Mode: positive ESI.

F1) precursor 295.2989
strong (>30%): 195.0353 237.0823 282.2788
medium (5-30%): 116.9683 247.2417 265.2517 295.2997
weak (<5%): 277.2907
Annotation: Composition C20H39O+; not identified further. May be an in-source fragment. Some main peaks are unassigned, so the spectrum may be mixed. Eluted at 2.7 min.

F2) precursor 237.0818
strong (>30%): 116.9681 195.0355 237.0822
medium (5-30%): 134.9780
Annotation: Likely calcium adduct ion: CaC8H21O3S+. Estimated probability 0.93. Eluted at 2.8 min.

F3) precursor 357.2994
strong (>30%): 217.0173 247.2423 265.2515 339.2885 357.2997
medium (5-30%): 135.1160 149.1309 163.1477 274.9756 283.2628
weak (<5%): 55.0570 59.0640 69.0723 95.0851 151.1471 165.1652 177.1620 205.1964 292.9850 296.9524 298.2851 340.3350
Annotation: Composition C21H41O4+; not identified further. This scan alone may not settle the call. Estimated probability 0.98. Eluted at 2.9 min.
Fragment ions: 357.2997 = C21H41O4+ (precursor); 339.2885 = C21H39O3+ (loss of H2O); 283.2628 = C18H35O2+ (loss of C3H6O2); 265.2515 = C18H33O+ (loss of C3H8O3); 247.2423 = C18H31+; 163.1477 = C12H19+; 151.1471 = C11H19+; 135.1160 = C10H15+

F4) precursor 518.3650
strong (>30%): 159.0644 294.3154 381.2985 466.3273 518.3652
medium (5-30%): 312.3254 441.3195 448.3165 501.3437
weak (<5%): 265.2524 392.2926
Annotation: Ion formula probably C27H52NO8+. This scan alone may not settle the call. Estimated probability 0.85. Eluted at 2.9 min.
Fragment ions: 518.3652 = C27H52NO8+ (precursor); 501.3437 = C27H49O8+ (loss of NH3); 466.3273 = C27H46O6+•; 448.3165 = C27H44O5+•; 441.3195 = C25H45O6+ (loss of C2H7NO2); 381.2985 = C23H41O4+; 312.3254 = C20H42NO+; 294.3154 = C20H40N+; 265.2524 = C18H33O+; 159.0644 = C7H11O4+

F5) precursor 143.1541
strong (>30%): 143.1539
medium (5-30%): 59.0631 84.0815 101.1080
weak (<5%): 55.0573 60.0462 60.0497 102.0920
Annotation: Ion C8H19N2+, likely [M+H]+ of C8H18N2; structure open. Eluted at 2.9 min.

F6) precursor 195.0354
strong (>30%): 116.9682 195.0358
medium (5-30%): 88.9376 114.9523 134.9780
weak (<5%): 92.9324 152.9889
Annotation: Reads as inorganic or metal-containing ion. Estimated probability 0.80. Eluted at 3.0 min.

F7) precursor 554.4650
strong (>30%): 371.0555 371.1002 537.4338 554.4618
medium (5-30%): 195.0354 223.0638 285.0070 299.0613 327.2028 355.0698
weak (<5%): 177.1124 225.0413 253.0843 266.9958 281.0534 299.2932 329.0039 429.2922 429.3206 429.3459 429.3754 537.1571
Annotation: Ion C29H64NO8+, likely [M+NH4]+ of C29H60O8; structure open. Eluted at 3.0 min.

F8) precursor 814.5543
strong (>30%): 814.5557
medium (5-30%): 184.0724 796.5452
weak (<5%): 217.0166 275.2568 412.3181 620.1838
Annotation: Likely the lipid PC 36:4;O2 (C44H80NO10P, [M+H]+). Estimated probability 0.72. Eluted at 3.1 min.
Fragment ions: 814.5557 = C44H81NO10P+ (precursor); 796.5452 = C44H79NO9P+ (loss of H2O); 275.2568 = C16H35O3+; 184.0724 = C5H15NO4P+

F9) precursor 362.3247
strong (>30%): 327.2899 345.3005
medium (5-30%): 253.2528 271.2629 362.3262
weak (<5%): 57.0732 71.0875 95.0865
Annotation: Likely the lipid MG 17:0 (C20H40O4, [M+NH4]+). Estimated probability 0.83. Eluted at 3.2 min.
Fragment ions: 362.3262 = C20H44NO4+ (precursor); 345.3005 = C20H41O4+ (loss of NH3); 327.2899 = C20H39O3+ (loss of H2O + NH3); 271.2629 = C17H35O2+ (loss of C3H9NO2); 253.2528 = C17H33O+

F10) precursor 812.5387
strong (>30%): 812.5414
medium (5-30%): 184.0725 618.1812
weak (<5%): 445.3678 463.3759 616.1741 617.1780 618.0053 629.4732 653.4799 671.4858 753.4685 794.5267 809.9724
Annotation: Ion formula probably C42H80NNaO10P+. Another ion of the same compound would help confirm this. Estimated probability 0.89. Eluted at 3.5 min.
Fragment ions: 812.5414 = C42H80NNaO10P+ (precursor); 794.5267 = C42H78NNaO9P+ (loss of H2O); 753.4685 = C39H71NaO10P+ (loss of C3H9N); 653.4799 = C41H65O6+; 445.3678 = C29H49O3+

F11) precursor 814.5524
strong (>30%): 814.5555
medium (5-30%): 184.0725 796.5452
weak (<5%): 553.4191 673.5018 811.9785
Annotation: Likely the lipid PC 36:4;O2 (C44H80NO10P, [M+H]+). Estimated probability 0.73. Eluted at 3.8 min.
Fragment ions: 814.5555 = C44H81NO10P+ (precursor); 796.5452 = C44H79NO9P+ (loss of H2O); 184.0725 = C5H15NO4P+

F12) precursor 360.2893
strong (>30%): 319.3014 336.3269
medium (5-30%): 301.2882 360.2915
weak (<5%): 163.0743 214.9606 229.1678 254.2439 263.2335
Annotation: Ion formula probably C23H38NO2+. This scan alone may not settle the call. Some main peaks are unassigned, so the spectrum may be mixed. Eluted at 3.8 min.

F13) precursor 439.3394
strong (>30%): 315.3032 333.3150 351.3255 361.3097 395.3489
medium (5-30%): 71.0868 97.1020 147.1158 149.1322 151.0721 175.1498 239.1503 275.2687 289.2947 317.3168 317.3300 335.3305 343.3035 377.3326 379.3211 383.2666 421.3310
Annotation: Candidate ion formulas, none certain: C24H48NaO5+, score 0.15. Mass differences fit CO2 to 395.3489. Low-mass fragments fit 149.1322 C11H17+, 147.1158 C11H15+, 97.1020 C7H13+. Eluted at 3.9 min.

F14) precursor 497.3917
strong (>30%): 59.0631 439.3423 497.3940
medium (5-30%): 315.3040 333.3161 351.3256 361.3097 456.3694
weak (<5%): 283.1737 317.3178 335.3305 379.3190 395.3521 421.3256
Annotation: Ion formula probably C28H53N2O5+. Another ion of the same compound would help confirm this. Estimated probability 0.62. Eluted at 4.0 min.
Fragment ions: 497.3940 = C28H53N2O5+ (precursor); 456.3694 = C26H50NO5+ (loss of C2H3N); 439.3423 = C26H47O5+ (loss of C2H6N2); 395.3521 = C25H47O3+; 379.3190 = C24H43O3+; 361.3097 = C24H41O2+; 351.3256 = C23H43O2+; 333.3161 = C23H41O+; 317.3178 = C18H41N2O2+; 315.3040 = C23H39+

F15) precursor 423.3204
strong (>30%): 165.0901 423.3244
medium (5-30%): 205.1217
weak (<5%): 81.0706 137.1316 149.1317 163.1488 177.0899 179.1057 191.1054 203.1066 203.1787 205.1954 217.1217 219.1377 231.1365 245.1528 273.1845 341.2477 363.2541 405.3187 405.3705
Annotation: Candidate ion formulas, none certain: C24H43N2O4+, score 0.49. Low-mass fragments fit 149.1317 C11H17+, 81.0706 C6H9+. Eluted at 4.0 min.

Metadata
Organism or sample type: Rattus norvegicus
Study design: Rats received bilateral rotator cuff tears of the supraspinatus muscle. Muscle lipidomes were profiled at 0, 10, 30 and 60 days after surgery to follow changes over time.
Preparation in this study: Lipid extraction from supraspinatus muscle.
Material: supraspinatus muscle
Health: rotator cuff tear
Time: 60 days after surgery
Setting: right shoulder
Data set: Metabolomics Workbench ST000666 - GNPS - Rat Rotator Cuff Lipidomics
